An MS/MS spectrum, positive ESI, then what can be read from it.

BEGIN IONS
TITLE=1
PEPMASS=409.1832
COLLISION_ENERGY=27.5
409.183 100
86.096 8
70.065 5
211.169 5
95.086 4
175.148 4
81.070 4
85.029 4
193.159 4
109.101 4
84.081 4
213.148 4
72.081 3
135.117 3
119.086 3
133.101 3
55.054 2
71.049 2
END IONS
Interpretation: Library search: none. Formula: undetermined. Small ions: 135.117 C10H15+, 133.101 C10H13+, 119.086 C9H11+, 109.101 C8H13+, 95.086 C7H11+, 86.096 C5H12N+, 85.029 C4H5O2+, 84.081 C5H10N+, 81.070 C6H9+, 72.081 C4H10N+, 71.049 C4H7O+, 70.065 C4H8N+, 55.054 C4H7+.

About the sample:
Organism listed for the study: Manihot esculenta
Instrument: Q Exactive
Data set: Reference metabolome of Manihot esculenta, several tissues, redundant spectra removed
